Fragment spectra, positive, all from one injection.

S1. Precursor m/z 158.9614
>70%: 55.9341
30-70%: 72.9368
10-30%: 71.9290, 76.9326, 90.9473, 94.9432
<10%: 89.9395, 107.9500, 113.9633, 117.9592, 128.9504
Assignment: Likely inorganic or metal-containing ion. (p = 0.80). Retention 9.4 min.

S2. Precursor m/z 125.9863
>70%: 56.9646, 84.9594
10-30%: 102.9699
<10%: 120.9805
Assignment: Likely calcium adduct ion: CaC3H4NO2+. (p = 0.65). Retention 9.5 min.

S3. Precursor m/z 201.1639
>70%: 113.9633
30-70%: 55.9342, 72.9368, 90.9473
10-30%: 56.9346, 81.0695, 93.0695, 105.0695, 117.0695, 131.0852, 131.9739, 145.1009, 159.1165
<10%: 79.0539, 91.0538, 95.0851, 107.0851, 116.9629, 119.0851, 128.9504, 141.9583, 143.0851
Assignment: Peaks explained: 159.1165 C12H15+, 145.1009 C11H13+, 131.0852 C10H11+, 105.0695 C8H9+. Best ion formula, uncertain: C15H21+. Much of the strong signal is not assigned to this ion. Retention 9.5 min.

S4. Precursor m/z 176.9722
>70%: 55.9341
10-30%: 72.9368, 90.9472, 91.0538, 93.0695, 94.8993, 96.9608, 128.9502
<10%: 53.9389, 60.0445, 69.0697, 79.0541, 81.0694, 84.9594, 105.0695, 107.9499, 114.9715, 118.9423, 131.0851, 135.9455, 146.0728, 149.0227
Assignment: Likely inorganic or metal-containing ion. (p = 0.80). Retention 9.5 min.

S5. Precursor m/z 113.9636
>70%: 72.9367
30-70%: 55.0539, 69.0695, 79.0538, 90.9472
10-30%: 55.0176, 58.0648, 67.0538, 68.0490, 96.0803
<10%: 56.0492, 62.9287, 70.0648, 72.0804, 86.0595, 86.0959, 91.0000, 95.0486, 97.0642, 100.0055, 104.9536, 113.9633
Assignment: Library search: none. No formula scored well. Retention 9.5 min.

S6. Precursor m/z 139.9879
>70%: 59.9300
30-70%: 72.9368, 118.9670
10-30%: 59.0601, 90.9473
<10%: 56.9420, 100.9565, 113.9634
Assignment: Likely inorganic or metal-containing ion. (p = 0.80). Retention 9.5 min.

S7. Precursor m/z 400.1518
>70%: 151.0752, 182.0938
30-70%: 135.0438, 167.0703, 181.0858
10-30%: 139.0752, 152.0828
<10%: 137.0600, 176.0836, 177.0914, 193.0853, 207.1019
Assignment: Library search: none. Formula candidates: C18H27NO7P+ 0.16. Fragments with one fitting formula: 167.0703 C9H11O3+, 151.0752 C9H11O2+, 139.0752 C8H11O2+. Retention 9.5 min.

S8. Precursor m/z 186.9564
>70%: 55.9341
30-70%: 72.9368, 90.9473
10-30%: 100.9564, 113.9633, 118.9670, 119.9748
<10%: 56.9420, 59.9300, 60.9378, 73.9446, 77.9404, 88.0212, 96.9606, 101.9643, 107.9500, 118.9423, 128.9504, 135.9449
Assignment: Likely inorganic or metal-containing ion. (p = 0.80). Retention 9.6 min.

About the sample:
Species: Piper nigrum
Preparation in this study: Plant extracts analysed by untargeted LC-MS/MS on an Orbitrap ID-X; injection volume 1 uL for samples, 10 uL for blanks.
Sample: method: Orbitrap ID-X, LC-MS/MS
Study: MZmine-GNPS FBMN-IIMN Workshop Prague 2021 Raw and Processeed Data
